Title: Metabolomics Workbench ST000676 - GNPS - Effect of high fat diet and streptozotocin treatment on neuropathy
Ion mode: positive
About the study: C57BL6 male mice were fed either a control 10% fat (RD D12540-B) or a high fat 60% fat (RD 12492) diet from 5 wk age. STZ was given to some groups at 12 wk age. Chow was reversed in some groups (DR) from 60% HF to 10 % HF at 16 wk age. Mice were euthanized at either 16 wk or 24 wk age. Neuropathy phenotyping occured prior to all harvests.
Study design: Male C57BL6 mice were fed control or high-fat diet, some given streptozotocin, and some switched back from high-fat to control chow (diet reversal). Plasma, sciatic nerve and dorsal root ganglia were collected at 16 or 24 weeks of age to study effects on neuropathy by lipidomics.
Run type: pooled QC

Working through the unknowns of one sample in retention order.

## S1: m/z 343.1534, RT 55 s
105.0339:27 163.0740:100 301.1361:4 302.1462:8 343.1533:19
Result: The ion is C20H23O5+. This scan alone may not settle the call.

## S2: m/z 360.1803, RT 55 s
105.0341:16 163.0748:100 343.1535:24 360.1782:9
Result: Neutral losses: NH3 to 343.1535. Fragments: 343.1535 C20H23O5+, 163.0748 C10H11O2+, 105.0341 C7H5O+. Tentatively Di(propylene glycol) dibenzoate, CC(COCC(C)OC(=O)c1ccccc1)OC(=O)c1ccccc1 or a related isomer (C20H22O5, [M+NH4]+).
Ranked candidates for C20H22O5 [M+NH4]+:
- Di(propylene glycol) dibenzoate, CC(COCC(C)OC(=O)c1ccccc1)OC(=O)c1ccccc1: 0.40
- 3-(3-benzoyloxypropoxy)propyl benzoate, O=C(OCCCOCCCOC(=O)c1ccccc1)c1ccccc1: 0.08
- 2-(2-benzoyloxypropoxy)propyl benzoate, CC(COC(=O)c1ccccc1)OCC(C)OC(=O)c1ccccc1: 0.04
- 2-(1-benzoyloxypropan-2-yloxy)propyl benzoate, CC(COC(=O)c1ccccc1)OC(C)COC(=O)c1ccccc1: 0.03
- other: 0.45

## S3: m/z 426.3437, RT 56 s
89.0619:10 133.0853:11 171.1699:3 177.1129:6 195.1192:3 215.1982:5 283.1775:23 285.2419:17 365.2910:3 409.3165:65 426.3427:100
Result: Neutral losses: NH3 to 409.3165. Fragments: 409.3165 C21H45O7+, 177.1129 C8H17O4+, 133.0853 C6H13O3+. Tentatively CCCCCCCCCOCCOCCOCCOCCOCCOCCO (C21H44O7, [M+NH4]+). Likely class: Organooxygen compounds.
Ranked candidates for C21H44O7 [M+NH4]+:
- CCCCCCCCCOCCOCCOCCOCCOCCOCCO: 0.50
- other: 0.50

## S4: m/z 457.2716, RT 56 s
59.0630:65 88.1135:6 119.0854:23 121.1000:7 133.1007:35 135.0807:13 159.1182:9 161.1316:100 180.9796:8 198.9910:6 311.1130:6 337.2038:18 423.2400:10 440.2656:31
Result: Low-mass fragments fit 161.1316 C12H17+, 133.1007 C10H13+, 119.0854 C9H11+. No formula scored well. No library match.

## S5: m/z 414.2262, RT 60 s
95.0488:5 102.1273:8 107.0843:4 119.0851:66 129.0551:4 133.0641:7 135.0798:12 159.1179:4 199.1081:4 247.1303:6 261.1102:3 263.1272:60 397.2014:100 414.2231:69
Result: Neutral losses: NH3 to 397.2014. Low-mass fragments fit 119.0851 C9H11+, 102.1273 C6H16N+. No formula scored well. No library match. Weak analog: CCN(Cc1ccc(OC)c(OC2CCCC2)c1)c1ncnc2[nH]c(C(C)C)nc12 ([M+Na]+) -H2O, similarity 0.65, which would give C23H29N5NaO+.

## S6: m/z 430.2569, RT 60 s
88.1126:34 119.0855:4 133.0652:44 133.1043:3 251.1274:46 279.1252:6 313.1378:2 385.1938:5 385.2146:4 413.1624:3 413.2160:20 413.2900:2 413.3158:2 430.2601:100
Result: Low-mass fragments fit 119.0855 C9H11+, 88.1126 C5H14N+. No formula scored well. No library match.

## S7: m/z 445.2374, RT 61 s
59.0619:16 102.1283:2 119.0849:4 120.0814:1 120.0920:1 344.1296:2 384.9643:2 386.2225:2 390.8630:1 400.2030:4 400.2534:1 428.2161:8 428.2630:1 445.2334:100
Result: Low-mass fragments fit 120.0814 C8H10N+, 119.0849 C9H11+, 102.1283 C6H16N+. No formula scored well. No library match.

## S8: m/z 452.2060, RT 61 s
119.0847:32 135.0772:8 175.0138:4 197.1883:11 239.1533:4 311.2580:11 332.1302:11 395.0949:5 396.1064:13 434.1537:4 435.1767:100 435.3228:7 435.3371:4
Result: Low-mass fragments fit 119.0847 C9H11+. Candidate ion formulas, none certain: C18H34N3O8S+ (score 0.43, explains 64%). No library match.

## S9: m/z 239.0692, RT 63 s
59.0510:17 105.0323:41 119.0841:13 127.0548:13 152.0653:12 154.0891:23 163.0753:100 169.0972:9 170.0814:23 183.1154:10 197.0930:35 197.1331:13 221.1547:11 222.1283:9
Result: Low-mass fragments fit 127.0548 C10H7+. No formula scored well. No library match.

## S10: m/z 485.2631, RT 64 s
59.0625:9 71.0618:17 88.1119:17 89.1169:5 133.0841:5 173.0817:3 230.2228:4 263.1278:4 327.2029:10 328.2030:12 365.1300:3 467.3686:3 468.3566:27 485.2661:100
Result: Low-mass fragments fit 88.1119 C5H14N+. No formula scored well. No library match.

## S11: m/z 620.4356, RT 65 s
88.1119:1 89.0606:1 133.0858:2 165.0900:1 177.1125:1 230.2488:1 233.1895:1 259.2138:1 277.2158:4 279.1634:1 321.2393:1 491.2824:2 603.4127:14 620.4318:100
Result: Fragments: 603.4127 C32H59O10+, 491.2824 C24H43O10+, 277.2158 C18H29O2+. Tentatively Igepal CA, CC(C)(C)CC(C)(C)c1ccc(OCCOCCOCCOCCOCCOCCOCCOCCOCCO)cc1 (C32H58O10, [M+NH4]+). Likely class: Benzene and substituted derivatives.
Ranked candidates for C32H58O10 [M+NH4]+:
- Igepal CA, CC(C)(C)CC(C)(C)c1ccc(OCCOCCOCCOCCOCCOCCOCCOCCOCCO)cc1: 0.56
- CCCCCCCCc1ccc(OCCOCCOCCOCCOCCOCCOCCOCCOCCO)cc1: 0.13
- other: 0.31

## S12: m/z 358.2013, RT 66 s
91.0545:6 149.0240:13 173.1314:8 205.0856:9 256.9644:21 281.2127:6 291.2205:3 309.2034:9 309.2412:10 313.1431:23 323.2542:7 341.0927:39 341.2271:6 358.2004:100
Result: Neutral losses: C2H7N to 313.1431. Low-mass fragments fit 91.0545 C7H7+. Commonly read as 91.0545 (benzyl or tropylium), though other structures fit. No formula scored well. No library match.

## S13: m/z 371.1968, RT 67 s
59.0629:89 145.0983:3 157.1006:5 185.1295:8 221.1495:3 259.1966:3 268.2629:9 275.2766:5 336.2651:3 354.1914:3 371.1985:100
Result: Tentative composition C21H27N2O4+. This ion alone may not settle the call.

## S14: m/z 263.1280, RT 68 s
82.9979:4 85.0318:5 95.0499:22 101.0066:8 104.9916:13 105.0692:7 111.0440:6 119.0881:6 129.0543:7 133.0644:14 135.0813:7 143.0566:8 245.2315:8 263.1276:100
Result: Assigned ions: 135.0813 C9H11O+, 133.0644 C9H9O+, 129.0543 C6H9O3+, 111.0440 C6H7O2+, 105.0692 C8H9+, 95.0499 C6H7O+. The ion is C15H19O4+.

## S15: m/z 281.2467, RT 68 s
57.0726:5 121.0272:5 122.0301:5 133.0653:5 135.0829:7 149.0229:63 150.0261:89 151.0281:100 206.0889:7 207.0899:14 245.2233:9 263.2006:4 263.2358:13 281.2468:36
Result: Neutral losses: H2O to 263.2358. Tentative composition C18H33O2+. This ion alone may not settle the call. Some main peaks are unassigned, so the spectrum may be mixed.

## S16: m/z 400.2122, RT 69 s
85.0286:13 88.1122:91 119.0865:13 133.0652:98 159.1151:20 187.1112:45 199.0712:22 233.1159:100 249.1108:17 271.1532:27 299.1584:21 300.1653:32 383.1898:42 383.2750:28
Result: Fragment formulas: 233.1159 C14H17O3+, 133.0652 C9H9O+. Tentative composition C23H30NO5+.

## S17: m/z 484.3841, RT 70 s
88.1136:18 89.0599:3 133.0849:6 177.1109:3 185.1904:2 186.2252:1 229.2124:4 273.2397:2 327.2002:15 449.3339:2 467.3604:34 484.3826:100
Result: The ion is C24H54NO8+. This scan alone may not settle the call.

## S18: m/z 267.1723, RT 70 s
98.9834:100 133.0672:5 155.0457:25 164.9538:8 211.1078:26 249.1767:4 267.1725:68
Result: Tentatively Tributyl phosphate, CCCCOP(=O)(OCCCC)OCCCC (C12H27O4P, [M+H]+). Likely class: Organic phosphoric acids and derivatives. This scan alone may not settle the call.
Ranked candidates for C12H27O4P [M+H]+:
- Tributyl phosphate, CCCCOP(=O)(OCCCC)OCCCC: 0.67
- Triisobutyl phosphate, CC(C)COP(=O)(OCC(C)C)OCC(C)C: 0.05
- other: 0.28

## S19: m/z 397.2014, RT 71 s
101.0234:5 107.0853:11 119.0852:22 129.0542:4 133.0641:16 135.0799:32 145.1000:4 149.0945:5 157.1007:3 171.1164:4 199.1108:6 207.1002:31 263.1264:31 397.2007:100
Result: Fragment formulas: 263.1264 C15H19O4+, 207.1002 C12H15O3+, 135.0799 C9H11O+, 119.0852 C9H11+. Tentative composition C24H29O5+.
Ranked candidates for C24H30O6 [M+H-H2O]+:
- Dimethyldibenzylidene sorbitol, Cc1ccc(C2OC3COC(c4ccc(C)c(C)c4)OC3C(C(O)CO)O2)cc1C: 0.10
- Cc1cc(C)cc(C2OC3COC(c4cc(C)cc(C)c4)OC3C(C(O)CO)O2)c1: 0.03
- other: 0.87

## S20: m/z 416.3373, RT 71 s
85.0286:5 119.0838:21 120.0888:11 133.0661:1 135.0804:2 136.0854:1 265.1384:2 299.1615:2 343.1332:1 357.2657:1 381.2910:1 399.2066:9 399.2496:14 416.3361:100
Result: Low-mass fragments fit 135.0804 C9H11O+, 85.0286 C4H5O2+. No formula scored well. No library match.

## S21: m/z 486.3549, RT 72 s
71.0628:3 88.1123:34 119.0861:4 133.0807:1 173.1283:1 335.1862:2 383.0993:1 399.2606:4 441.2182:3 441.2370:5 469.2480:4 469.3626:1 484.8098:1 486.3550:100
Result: Low-mass fragments fit 119.0861 C9H11+, 88.1123 C5H14N+. No formula scored well. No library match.

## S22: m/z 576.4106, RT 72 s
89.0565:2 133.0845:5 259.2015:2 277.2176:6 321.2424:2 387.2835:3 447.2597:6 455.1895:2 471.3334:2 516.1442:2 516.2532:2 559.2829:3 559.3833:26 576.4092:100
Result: Neutral losses: NH3 to 559.3833. Tentatively Anapoe-X-114, CC(C)(C)CC(C)(C)c1ccc(OCCOCCOCCOCCOCCOCCOCCOCCO)cc1 (C30H54O9, [M+NH4]+). This scan alone may not settle the call.
Ranked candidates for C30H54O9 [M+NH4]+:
- Anapoe-X-114, CC(C)(C)CC(C)(C)c1ccc(OCCOCCOCCOCCOCCOCCOCCOCCO)cc1: 0.56
- other: 0.44

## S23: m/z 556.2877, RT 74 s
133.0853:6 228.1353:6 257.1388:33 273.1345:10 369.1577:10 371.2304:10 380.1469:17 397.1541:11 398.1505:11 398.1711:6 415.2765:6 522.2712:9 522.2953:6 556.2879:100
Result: No formula scored well. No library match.

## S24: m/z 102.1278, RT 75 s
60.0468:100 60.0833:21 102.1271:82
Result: Tentative composition C6H16N+.

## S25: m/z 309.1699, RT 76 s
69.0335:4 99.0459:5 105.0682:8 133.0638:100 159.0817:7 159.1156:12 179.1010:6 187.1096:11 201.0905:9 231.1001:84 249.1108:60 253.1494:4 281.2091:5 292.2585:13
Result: Tentative composition C17H25O5+. This scan alone may not settle the call.

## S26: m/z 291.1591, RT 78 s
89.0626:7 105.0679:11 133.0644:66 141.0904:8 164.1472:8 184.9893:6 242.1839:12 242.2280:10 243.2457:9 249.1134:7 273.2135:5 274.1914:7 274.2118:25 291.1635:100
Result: Neutral losses: C3H6 to 249.1134. No formula scored well. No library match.

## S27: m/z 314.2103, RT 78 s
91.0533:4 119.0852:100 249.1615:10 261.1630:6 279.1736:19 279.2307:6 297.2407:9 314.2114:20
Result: Neutral losses: H2O + NH3 to 279.1736. Main product ions: 279.1736 C20H23O+, 119.0852 C9H11+. Likely formula C20H24O2 ([M+NH4]+, ion C20H28NO2+).

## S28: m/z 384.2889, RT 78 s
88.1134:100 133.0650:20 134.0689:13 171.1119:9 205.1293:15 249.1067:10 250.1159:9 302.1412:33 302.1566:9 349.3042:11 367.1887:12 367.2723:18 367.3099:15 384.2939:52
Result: Tentative composition C25H38NO2+.

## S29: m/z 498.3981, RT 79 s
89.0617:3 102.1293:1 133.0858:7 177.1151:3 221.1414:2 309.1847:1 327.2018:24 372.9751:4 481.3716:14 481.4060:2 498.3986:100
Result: Neutral losses: NH3 to 481.3716. Peaks explained: 481.3716 C25H53O8+, 327.2018 C14H31O8+. Likely formula C25H52O8 ([M+NH4]+, ion C25H56NO8+). Likely class: Organooxygen compounds.
Ranked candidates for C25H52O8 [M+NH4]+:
- CCCCCCCCCCCOCCOCCOCCOCCOCCOCCOCCO: 0.30
- CCCCCCCCCC(C)OCCOCCOCCOCCOCCOCCOCCO (in silico): 0.06
- other: 0.64
